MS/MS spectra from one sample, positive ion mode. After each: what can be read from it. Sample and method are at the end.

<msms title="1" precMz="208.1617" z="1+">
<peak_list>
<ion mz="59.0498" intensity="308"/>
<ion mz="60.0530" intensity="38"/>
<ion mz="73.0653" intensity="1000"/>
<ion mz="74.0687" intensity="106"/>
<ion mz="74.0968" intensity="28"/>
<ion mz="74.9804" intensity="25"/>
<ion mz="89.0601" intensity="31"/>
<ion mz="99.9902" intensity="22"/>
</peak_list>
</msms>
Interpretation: Likely formula C10H22O4 ([M+H]+, ion C10H23O4+). Likely class: Organooxygen compounds. What was isolated is the M+1 isotope of that ion. tR 10.1 min.

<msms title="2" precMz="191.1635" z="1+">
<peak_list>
<ion mz="59.0498" intensity="1000" ion="C3H7O+"/>
<ion mz="63.9621" intensity="59"/>
<ion mz="87.0447" intensity="89" ion="C4H7O2+"/>
<ion mz="111.9687" intensity="103"/>
<ion mz="119.0493" intensity="121"/>
<ion mz="153.1278" intensity="85"/>
</peak_list>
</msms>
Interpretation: Likely formula C10H22O3 ([M+H]+, ion C10H23O3+). Likely class: Organooxygen compounds. tR 10.2 min.

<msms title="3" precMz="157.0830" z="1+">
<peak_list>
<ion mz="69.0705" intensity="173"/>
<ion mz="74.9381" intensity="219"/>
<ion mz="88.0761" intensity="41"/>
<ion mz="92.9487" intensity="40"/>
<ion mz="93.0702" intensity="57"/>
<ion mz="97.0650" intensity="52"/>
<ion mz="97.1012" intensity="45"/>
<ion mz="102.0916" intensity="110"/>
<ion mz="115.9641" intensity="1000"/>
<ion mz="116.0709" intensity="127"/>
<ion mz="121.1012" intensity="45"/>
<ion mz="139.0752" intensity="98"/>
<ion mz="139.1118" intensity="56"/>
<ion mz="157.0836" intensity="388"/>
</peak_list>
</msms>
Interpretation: Ion formula C6H14NaO3+; adduct and structure open. This ion alone may not settle the call. Much of the strong signal is not assigned to this ion. tR 10.2 min.

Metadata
The study covers: Bacteria, Fungi
Mass spectrometer: Q Exactive Plus
Preparation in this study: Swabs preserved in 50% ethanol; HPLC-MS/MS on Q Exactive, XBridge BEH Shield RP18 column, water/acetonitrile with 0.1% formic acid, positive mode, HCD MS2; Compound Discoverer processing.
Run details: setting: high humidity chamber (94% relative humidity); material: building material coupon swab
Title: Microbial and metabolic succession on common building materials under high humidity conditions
